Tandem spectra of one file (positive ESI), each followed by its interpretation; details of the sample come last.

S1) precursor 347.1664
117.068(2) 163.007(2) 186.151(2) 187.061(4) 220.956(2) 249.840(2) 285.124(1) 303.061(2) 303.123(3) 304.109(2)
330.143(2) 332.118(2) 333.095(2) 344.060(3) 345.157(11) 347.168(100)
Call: Ion formula probably C21H20FN4+. Retention 2.8 min.

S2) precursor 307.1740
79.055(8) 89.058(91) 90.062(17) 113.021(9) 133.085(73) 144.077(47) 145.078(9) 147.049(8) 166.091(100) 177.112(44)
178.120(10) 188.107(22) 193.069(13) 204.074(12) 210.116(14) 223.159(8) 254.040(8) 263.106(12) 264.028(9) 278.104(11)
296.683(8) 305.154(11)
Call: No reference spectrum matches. No formula scored well. Low-mass fragments fit 89.058 C4H9O2+, 79.055 C6H7+. Often a marker: 89.058 (polyethylene glycol unit); isomers are possible. Retention 3.1 min.

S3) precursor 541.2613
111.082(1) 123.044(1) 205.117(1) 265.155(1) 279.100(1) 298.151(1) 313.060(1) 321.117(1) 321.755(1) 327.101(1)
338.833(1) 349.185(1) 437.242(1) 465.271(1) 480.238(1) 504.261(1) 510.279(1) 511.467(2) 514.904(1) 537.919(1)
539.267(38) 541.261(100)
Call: Ion formula probably C22H46KO12+. This scan alone may not settle the call. Retention 2.9 min.

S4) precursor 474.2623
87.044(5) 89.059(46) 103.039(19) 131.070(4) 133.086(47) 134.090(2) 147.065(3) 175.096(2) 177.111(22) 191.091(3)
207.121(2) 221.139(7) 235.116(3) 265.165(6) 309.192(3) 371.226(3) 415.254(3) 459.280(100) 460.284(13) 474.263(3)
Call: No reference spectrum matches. No formula scored well. Low-mass fragments fit 103.039 C4H7O3+, 89.059 C4H9O2+, 87.044 C4H7O2+. Often a marker: 89.059 (polyethylene glycol unit); isomers are possible. Retention 2.8 min.

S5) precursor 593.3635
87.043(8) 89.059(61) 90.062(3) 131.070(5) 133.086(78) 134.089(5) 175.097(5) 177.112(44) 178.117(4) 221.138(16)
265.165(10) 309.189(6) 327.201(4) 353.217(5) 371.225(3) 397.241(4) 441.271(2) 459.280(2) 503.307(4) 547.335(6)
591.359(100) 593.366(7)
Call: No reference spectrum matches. No formula scored well. Low-mass fragments fit 89.059 C4H9O2+, 87.043 C4H7O2+. Often a marker: 89.059 (polyethylene glycol unit); isomers are possible. Retention 3.1 min.

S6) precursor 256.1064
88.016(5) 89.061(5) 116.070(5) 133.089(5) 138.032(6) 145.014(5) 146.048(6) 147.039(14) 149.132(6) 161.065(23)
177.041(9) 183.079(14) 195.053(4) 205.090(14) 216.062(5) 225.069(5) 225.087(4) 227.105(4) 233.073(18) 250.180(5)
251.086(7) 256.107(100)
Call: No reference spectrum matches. No formula scored well. Low-mass fragments fit 116.070 C5H10NO2+. Retention 2.8 min.

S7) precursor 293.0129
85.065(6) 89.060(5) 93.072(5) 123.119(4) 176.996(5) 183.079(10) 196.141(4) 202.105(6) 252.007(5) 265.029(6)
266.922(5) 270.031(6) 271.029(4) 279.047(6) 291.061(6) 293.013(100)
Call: The ion is C9H10N4NaO2S2+. This ion alone may not settle the call. Retention 2.6 min.

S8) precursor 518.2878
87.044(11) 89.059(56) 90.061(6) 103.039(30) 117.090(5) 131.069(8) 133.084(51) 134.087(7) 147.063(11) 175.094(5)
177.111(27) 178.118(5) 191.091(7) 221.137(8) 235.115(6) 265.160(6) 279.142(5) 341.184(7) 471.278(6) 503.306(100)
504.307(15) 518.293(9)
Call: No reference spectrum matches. No formula scored well. Low-mass fragments fit 103.039 C4H7O3+, 89.059 C4H9O2+, 87.044 C4H7O2+. Often a marker: 89.059 (polyethylene glycol unit); isomers are possible. Retention 3.0 min.

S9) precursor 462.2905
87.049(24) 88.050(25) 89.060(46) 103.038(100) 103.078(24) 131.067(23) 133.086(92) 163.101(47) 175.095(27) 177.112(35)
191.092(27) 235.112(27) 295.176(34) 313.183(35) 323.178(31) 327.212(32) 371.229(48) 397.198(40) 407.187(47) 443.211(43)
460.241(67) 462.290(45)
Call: Ion formula probably C19H44NO11+. This scan alone may not settle the call. Retention 2.8 min.

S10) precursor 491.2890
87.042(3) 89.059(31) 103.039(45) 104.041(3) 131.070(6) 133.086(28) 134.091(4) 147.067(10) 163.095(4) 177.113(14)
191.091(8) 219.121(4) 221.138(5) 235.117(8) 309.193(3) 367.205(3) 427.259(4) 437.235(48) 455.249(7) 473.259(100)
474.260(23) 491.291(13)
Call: Ion formula probably C28H44O5P+. This spectrum alone may not be enough to confirm it. Retention 2.9 min.

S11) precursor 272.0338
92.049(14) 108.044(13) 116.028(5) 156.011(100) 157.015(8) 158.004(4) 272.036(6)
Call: Tentatively sulfamethizole, Cc1nnc(NS(=O)(=O)c2ccc(N)cc2)s1 (C9H10N4O2S2, [M+H]+). The selected precursor is its M+1 isotope peak. (p = 0.60). Retention 2.7 min.

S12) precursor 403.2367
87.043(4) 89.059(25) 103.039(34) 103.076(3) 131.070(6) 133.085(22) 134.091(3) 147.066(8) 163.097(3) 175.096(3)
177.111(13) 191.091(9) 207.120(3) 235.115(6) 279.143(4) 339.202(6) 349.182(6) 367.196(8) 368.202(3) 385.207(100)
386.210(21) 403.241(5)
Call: Reads as magnesium adduct ion (MgC14H36N4O6Na+). (p = 0.73). Retention 2.6 min.

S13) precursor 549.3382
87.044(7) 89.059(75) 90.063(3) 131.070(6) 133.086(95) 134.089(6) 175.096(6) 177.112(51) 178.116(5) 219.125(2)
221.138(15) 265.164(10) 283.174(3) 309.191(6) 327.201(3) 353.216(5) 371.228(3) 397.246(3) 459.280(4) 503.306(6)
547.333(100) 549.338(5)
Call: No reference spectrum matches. No formula scored well. Low-mass fragments fit 89.059 C4H9O2+, 87.044 C4H7O2+. Often a marker: 89.059 (polyethylene glycol unit); isomers are possible. Retention 3.0 min.

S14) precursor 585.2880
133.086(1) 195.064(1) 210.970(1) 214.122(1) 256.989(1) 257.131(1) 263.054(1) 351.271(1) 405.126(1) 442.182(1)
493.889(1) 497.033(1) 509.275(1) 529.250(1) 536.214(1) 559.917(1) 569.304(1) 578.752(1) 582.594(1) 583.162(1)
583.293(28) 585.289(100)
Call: Ion formula probably C24H50KO13+. This scan alone may not settle the call. Retention 3.0 min.

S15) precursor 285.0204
92.049(17)[C6H6N+] 108.045(30)[C6H6NO+] 109.054(3) 113.025(3) 120.056(5)[C6H6N3+] 131.031(3) 137.136(2) 138.031(3) 153.153(3) 154.028(6)
155.931(3) 155.970(3) 156.011(100)[C6H6NO2S+] 158.080(3) 160.040(3) 197.046(2) 204.071(3) 205.084(3) 235.092(2) 244.932(2)
280.956(3) 285.020(76)[C10H10ClN4O2S+ (precursor)]
Call: Likely Sulfachloropyridazine, Nc1ccc(S(=O)(=O)Nc2ccc(Cl)nn2)cc1 (C10H9ClN4O2S, [M+H]+). (p = 0.87). Retention 2.9 min.
Chance of each structure for C10H9ClN4O2S [M+H]+: Sulfachloropyridazine, Nc1ccc(S(=O)(=O)Nc2ccc(Cl)nn2)cc1, p=0.87; Sulfaclozine, Nc1ccc(S(=O)(=O)Nc2cncc(Cl)n2)cc1, p=0.04; something else, p=0.09

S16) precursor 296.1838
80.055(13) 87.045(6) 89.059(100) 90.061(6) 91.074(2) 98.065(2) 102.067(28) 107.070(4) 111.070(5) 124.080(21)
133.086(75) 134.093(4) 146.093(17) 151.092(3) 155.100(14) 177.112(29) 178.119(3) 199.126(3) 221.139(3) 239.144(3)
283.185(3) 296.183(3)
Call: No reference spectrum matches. Ranked ion formulas (unconfirmed): C16H26NO4+ (score 0.27, explains 60%). Low-mass fragments fit 89.059 C4H9O2+. Often a marker: 89.059 (polyethylene glycol unit); isomers are possible. Retention 3.1 min.

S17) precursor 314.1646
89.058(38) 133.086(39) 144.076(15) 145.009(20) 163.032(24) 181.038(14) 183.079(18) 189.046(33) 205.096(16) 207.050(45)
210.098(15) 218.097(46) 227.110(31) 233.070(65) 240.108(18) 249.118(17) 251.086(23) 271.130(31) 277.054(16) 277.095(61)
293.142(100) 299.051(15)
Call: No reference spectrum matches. No formula scored well. Low-mass fragments fit 144.076 C5H10N3O2+. Retention 3.1 min.

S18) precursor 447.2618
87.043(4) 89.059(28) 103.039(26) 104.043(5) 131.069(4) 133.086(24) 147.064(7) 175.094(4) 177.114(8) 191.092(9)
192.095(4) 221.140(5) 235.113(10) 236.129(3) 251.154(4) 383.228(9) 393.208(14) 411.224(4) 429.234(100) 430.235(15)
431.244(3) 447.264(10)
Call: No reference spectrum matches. No formula scored well. Losses from the precursor: NH3 to 430.235. Low-mass fragments fit 103.039 C4H7O3+, 89.059 C4H9O2+. Often a marker: 89.059 (polyethylene glycol unit); isomers are possible. Retention 2.8 min.

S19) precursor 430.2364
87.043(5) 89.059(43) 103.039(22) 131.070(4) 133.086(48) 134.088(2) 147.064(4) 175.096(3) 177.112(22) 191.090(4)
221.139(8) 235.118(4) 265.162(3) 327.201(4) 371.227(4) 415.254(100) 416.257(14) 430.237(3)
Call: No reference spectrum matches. No formula scored well. Low-mass fragments fit 103.039 C4H7O3+, 89.059 C4H9O2+, 87.043 C4H7O2+. Often a marker: 89.059 (polyethylene glycol unit); isomers are possible. Retention 2.7 min.

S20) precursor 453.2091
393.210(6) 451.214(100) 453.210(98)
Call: Ion formula probably C24H31F2O6+. This scan alone may not settle the call. Retention 2.7 min.

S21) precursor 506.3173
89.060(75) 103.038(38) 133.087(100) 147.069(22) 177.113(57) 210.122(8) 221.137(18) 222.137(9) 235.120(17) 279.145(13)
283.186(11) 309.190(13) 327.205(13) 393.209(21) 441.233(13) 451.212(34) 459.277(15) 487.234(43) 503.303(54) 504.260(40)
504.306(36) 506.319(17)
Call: The ion is C21H48NO12+. This scan alone may not settle the call. Retention 2.9 min.

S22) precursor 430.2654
87.022(7) 87.043(100)[C4H7O2+] 89.058(39) 133.084(18) 134.084(7) 177.114(20) 221.136(13) 236.083(7) 268.894(7) 315.069(8)
325.138(7) 381.689(7) 382.943(8) 384.201(6) 384.227(8) 390.198(7) 398.004(7) 413.237(69)[C18H37O10+ (NH3 lost)] 414.245(17) 419.208(8)
428.250(7) 430.265(37)[C18H40NO10+ (precursor)]
Call: Ion formula probably C18H40NO10+. This ion alone may not settle the call. (p = 0.62). Retention 3.0 min.

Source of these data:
Organism: Homo sapiens
Mass spectrometer: maXis
Study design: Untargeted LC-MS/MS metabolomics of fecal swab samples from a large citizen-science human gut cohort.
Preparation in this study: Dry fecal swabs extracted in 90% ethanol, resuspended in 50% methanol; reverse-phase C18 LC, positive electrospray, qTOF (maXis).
Run details: extract: 90% ethanol, resuspended in 50% methanol; clinical group: healthy; material: feces
Data set: AmericanGut3K dataset
Tags: Fecal
Repository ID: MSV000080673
